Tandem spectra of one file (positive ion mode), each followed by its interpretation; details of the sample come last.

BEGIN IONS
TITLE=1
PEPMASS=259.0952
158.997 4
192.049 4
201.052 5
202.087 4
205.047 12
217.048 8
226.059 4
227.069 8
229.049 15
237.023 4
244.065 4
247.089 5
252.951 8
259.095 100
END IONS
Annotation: Ion formula C15H15O4+; adduct and structure open. A better scan would help confirm this. Elutes at 2.9 min.

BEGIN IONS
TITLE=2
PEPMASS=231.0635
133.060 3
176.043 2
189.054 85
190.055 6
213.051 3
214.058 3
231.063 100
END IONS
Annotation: Ion formula C13H11O4+; adduct and structure open. A better scan would help confirm this. Elutes at 3.0 min.
Fragment ions: m/z 231.063 C13H11O4+ (precursor) | m/z 189.054 C11H9O3+

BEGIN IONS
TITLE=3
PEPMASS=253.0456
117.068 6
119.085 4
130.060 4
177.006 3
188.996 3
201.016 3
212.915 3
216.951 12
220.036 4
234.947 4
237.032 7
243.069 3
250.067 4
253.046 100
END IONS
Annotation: Ion formula C13H10NaO4+; adduct and structure open. This ion alone may not settle the call. Elutes at 3.0 min.

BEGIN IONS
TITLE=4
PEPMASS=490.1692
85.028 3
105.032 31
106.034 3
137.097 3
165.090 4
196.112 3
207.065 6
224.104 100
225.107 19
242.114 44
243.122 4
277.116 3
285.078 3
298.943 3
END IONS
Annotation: Likely formula C24H27NO10 ([M+H]+, ion C24H28NO10+). Elutes at 3.0 min.
Ranked candidates for C24H27NO10 [M+H]+: 19% O=C(O)CC(=O)OCC1OC(OC(CNC(=O)c2ccccc2)c2ccccc2)C(O)C(O)C1O (in silico) | 81% something else
Fragment ions: m/z 243.122 C12H19O5+ | m/z 242.114 C15H16NO2+ | m/z 224.104 C15H14NO+ | m/z 207.065 C11H11O4+ | m/z 165.090 C10H13O2+ | m/z 105.032 C7H5O+

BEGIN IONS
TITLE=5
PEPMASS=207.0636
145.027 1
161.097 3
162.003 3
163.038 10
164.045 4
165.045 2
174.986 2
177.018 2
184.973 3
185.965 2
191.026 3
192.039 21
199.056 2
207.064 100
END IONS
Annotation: Best ion formula, uncertain: C11H11O4+. Elutes at 3.0 min.
Fragment ions: m/z 207.064 C11H11O4+ (precursor) | m/z 177.018 C9H5O4+ | m/z 163.038 C9H7O3+ | m/z 145.027 C9H5O2+

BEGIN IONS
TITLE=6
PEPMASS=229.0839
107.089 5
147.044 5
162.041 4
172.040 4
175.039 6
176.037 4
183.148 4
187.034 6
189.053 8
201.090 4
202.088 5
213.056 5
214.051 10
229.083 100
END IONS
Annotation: Ion formula C14H13O3+; adduct and structure open. A better scan would help confirm this. Elutes at 3.0 min.

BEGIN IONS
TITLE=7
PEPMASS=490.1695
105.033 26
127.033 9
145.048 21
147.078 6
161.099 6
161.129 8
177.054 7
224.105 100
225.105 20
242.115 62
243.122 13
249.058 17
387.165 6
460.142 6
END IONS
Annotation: Likely formula C24H27NO10 ([M+H]+, ion C24H28NO10+). A better scan would help confirm this. Elutes at 3.0 min.
Ranked candidates for C24H27NO10 [M+H]+: 14% O=C(O)CC(=O)OCC1OC(OC(CNC(=O)c2ccccc2)c2ccccc2)C(O)C(O)C1O (in silico) | 86% something else
Fragment ions: m/z 249.058 C9H13O8+ | m/z 243.122 C12H19O5+ | m/z 242.115 C15H16NO2+ | m/z 224.105 C15H14NO+ | m/z 177.054 C10H9O3+ | m/z 147.078 C10H11O+ | m/z 145.048 C6H9O4+ | m/z 105.033 C7H5O+

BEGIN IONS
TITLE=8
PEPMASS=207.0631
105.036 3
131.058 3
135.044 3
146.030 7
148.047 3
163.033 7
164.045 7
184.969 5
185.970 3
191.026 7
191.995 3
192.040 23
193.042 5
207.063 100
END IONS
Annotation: Ion formula C11H11O4+; adduct and structure open. A better scan would help confirm this. Elutes at 3.0 min.

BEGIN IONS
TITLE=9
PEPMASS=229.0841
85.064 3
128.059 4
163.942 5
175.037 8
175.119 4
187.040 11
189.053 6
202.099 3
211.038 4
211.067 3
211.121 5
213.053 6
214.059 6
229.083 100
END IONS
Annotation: Ion formula C14H13O3+; adduct and structure open. A better scan would help confirm this. Elutes at 3.0 min.

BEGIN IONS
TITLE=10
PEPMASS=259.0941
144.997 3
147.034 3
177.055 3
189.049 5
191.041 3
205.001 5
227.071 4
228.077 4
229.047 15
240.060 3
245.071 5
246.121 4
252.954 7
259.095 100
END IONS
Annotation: Ion formula C15H15O4+; adduct and structure open. A better scan would help confirm this. Elutes at 3.0 min.

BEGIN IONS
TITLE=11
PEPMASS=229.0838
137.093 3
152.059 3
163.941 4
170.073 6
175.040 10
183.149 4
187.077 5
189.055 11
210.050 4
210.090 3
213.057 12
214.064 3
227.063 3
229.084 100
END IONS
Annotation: Ion formula C14H13O3+; adduct and structure open. A better scan would help confirm this. Elutes at 3.1 min.

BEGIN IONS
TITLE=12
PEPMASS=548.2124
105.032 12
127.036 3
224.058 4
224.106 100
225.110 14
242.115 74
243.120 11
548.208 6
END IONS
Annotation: Best ion formula, uncertain: C27H34NO11+. A better scan would help confirm this. Elutes at 3.1 min.
Fragment ions: m/z 548.208 C27H34NO11+ (precursor) | m/z 242.115 C15H16NO2+ | m/z 224.106 C15H14NO+ | m/z 105.032 C7H5O+

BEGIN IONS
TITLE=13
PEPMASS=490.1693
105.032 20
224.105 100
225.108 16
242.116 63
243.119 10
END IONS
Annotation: Best ion formula, uncertain: C24H28NO10+. Elutes at 3.1 min.
Fragment ions: m/z 242.116 C15H16NO2+ | m/z 224.105 C15H14NO+ | m/z 105.032 C7H5O+

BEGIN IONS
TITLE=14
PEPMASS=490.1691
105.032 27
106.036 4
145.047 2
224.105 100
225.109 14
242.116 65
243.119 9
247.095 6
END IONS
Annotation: Best ion formula, uncertain: C24H28NO10+. Elutes at 3.1 min.
Fragment ions: m/z 247.095 C14H15O4+ | m/z 242.116 C15H16NO2+ | m/z 224.105 C15H14NO+ | m/z 105.032 C7H5O+

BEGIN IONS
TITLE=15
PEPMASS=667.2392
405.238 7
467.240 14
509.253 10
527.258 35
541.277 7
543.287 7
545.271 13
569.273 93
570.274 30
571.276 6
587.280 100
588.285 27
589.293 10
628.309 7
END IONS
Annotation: Likely formula C30H44O13S ([M+Na]+, ion C30H44NaO13S+). This ion alone may not settle the call. Elutes at 3.2 min.
Fragment ions: m/z 587.280 C30H44NaO10+ | m/z 569.273 C30H42NaO9+ | m/z 545.271 C28H42NaO9+ | m/z 543.287 C29H44NaO8+ | m/z 541.277 C29H42NaO8+

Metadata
Organism or sample type: Citrus sinensis
Instrument: maXis 4G
Preparation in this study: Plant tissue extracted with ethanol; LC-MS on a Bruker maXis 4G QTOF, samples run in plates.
Strain: Temple
Material: Leaf
Hlb disease rating: 3
Genotype: rootstock: Cleopatra Mandarin
Data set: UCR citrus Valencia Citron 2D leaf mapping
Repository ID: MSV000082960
